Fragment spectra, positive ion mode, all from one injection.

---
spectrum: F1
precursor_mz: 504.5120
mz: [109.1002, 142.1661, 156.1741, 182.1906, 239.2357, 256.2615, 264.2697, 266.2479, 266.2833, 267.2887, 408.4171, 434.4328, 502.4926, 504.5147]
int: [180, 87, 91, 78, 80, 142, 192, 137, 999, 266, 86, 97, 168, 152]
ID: Candidate ion formulas, none certain: C34H66NO+ (47% of fragment height). Under C34H66NO+: assigned ions: 266.2833 C18H36N+, 266.2479 C17H32NO+, 264.2697 C18H34N+, 239.2357 C16H31O+, 182.1906 C12H24N+, 156.1741 C10H22N+, 109.1002 C8H13+. Elutes at 11.0 min.

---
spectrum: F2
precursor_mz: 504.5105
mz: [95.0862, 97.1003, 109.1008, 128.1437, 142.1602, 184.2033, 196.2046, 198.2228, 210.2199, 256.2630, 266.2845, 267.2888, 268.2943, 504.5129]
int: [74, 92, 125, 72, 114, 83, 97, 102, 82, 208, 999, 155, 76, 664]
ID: Tentatively N-[(9Z,12Z)-octadeca-9,12-dienyl]hexadecanamide, CCCCCC=CCC=CCCCCCCCCNC(=O)CCCCCCCCCCCCCCC or a related isomer (C34H65NO, [M+H]+). Confidence 0.51. Elutes at 11.3 min.
Ranked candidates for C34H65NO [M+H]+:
  N-[(9Z,12Z)-octadeca-9,12-dienyl]hexadecanamide, CCCCCC=CCC=CCCCCCCCCNC(=O)CCCCCCCCCCCCCCC: 35%
  other: 65%
Peak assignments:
  95.0862 C7H11+
  97.1003 C7H13+
  109.1008 C8H13+
  128.1437 C8H18N+
  142.1602 C9H20N+
  198.2228 C13H28N+
  256.2630 C16H34NO+
  266.2845 C18H36N+
  504.5129 C34H66NO+ (precursor)

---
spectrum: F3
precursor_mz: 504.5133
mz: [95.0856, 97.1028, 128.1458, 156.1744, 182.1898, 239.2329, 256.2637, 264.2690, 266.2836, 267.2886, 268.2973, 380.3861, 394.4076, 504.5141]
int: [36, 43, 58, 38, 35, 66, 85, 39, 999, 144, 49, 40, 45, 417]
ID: Tentatively N-[(9Z,12Z)-octadeca-9,12-dienyl]hexadecanamide, CCCCCC=CCC=CCCCCCCCCNC(=O)CCCCCCCCCCCCCCC or a related isomer (C34H65NO, [M+H]+). Confidence 0.52. Elutes at 11.3 min.
Ranked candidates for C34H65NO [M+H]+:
  N-[(9Z,12Z)-octadeca-9,12-dienyl]hexadecanamide, CCCCCC=CCC=CCCCCCCCCNC(=O)CCCCCCCCCCCCCCC: 36%
  other: 64%
Peak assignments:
  97.1028 C7H13+
  256.2637 C16H34NO+
  266.2836 C18H36N+
  394.4076 C26H52NO+ loss of C8H14
  504.5141 C34H66NO+ (precursor)

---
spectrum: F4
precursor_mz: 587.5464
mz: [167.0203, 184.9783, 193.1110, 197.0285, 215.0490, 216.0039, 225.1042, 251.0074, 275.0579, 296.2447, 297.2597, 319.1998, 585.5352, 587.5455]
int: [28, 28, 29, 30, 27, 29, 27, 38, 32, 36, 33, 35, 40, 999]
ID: The ion is C36H72N2NaO2+. Another ion of the same compound would help confirm this. Elutes at 11.4 min.

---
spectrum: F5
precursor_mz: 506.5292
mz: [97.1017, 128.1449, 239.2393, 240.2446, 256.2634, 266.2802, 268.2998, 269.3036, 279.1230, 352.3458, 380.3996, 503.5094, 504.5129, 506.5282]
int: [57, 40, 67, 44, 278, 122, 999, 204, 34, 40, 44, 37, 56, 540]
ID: Tentatively N-[(Z)-octadec-9-enyl]hexadecanamide, CCCCCCCCC=CCCCCCCCCNC(=O)CCCCCCCCCCCCCCC or a related isomer (C34H67NO, [M+H]+). Confidence 0.53. Elutes at 11.5 min.
Ranked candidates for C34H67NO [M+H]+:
  N-[(Z)-octadec-9-enyl]hexadecanamide, CCCCCCCCC=CCCCCCCCCNC(=O)CCCCCCCCCCCCCCC: 53%
  other: 47%
Peak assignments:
  97.1017 C7H13+
  239.2393 C16H31O+
  256.2634 C16H34NO+
  268.2998 C18H38N+
  506.5282 C34H68NO+ (precursor)

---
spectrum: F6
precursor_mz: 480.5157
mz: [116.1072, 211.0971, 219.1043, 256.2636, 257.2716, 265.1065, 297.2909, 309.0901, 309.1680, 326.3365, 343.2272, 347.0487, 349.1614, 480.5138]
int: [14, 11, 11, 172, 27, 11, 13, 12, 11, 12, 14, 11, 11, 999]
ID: Best ion formula, uncertain: C32H66NO+. Confidence 0.53. Elutes at 11.5 min.
Ranked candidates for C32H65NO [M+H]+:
  N-hexadecylhexadecanamide, CCCCCCCCCCCCCCCCNC(=O)CCCCCCCCCCCCCCC: 46%
  other: 54%
Peak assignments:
  116.1072 C6H14NO+
  256.2636 C16H34NO+
  480.5138 C32H66NO+ (precursor)

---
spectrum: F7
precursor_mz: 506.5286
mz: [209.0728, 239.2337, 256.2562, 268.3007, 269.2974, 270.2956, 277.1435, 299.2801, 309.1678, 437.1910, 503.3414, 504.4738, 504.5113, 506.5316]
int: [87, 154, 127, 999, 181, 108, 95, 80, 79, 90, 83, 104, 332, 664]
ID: C34H68NO+; most likely C34H67NO as [M+H]+. No structure assigned. Elutes at 12.0 min.

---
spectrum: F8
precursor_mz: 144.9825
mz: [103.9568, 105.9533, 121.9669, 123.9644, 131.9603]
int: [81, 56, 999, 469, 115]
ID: Reads as inorganic or metal-containing ion. Confidence 0.80. Elutes at 12.2 min.

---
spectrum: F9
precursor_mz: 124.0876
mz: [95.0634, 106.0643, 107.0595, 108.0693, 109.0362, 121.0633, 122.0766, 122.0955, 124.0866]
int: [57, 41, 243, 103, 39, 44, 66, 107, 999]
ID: C6H10N3+; most likely C6H9N3 as [M+H]+. No structure assigned. Elutes at 12.2 min.

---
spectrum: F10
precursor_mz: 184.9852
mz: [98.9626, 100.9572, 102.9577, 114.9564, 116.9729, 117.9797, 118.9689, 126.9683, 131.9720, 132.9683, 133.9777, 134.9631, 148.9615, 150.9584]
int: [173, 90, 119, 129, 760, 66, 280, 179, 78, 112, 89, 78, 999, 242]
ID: Reads as inorganic or metal-containing ion. Confidence 0.80. Elutes at 12.4 min.

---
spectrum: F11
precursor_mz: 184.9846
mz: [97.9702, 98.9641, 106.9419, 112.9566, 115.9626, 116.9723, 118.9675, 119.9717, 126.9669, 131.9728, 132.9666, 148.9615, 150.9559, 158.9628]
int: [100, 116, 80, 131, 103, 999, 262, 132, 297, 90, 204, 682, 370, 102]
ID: Reads as inorganic or metal-containing ion. Confidence 0.80. Elutes at 12.4 min.

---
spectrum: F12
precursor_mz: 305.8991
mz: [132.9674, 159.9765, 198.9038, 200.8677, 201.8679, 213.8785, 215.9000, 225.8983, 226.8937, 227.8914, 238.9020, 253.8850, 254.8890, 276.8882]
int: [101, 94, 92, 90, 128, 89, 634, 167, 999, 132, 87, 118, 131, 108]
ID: Reads as inorganic or metal-containing ion. This scan alone may not settle the call. Confidence 0.78. Elutes at 12.7 min.

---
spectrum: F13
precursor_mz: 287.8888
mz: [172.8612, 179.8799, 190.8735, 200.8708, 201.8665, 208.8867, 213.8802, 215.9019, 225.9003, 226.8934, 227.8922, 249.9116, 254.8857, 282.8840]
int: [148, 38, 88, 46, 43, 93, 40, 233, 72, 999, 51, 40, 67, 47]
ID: Reads as inorganic or metal-containing ion. Confidence 0.80. Elutes at 12.7 min.

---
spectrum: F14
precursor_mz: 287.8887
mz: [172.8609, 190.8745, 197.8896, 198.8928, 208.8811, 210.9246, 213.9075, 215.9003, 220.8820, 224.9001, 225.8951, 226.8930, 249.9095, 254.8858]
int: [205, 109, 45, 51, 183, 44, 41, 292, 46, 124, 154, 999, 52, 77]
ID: Reads as inorganic or metal-containing ion. Confidence 0.80. Elutes at 12.8 min.

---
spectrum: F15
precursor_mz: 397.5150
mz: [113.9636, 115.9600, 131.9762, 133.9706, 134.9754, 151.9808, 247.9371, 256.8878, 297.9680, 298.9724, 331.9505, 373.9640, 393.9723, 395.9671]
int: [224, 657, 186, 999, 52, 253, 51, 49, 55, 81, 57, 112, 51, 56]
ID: Reads as inorganic or metal-containing ion. Confidence 0.80. Elutes at 12.8 min.

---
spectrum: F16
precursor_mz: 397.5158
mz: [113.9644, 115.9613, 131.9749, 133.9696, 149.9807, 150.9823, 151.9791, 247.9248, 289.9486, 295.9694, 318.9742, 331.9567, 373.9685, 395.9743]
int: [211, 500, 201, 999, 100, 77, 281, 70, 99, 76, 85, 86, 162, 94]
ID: Reads as inorganic or metal-containing ion. Confidence 0.80. Elutes at 12.9 min.

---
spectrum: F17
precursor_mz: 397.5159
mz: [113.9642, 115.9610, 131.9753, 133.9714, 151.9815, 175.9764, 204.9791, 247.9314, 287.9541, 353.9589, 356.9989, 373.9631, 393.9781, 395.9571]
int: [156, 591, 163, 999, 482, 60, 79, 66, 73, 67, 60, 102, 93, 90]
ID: Reads as inorganic or metal-containing ion. Confidence 0.80. Elutes at 13.0 min.

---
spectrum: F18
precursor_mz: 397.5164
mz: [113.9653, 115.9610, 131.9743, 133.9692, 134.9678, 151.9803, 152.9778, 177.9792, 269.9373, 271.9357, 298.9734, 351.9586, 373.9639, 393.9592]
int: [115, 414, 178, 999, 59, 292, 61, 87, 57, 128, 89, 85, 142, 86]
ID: Reads as inorganic or metal-containing ion. Confidence 0.80. Elutes at 13.0 min.

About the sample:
Sample origin: Bacillus subtilis
Instrument: maXis
Study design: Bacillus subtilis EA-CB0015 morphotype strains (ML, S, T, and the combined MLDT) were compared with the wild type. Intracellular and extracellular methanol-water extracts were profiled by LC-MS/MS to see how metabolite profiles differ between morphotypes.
Strain: EA-CB0015
Run type: standard
Dataset: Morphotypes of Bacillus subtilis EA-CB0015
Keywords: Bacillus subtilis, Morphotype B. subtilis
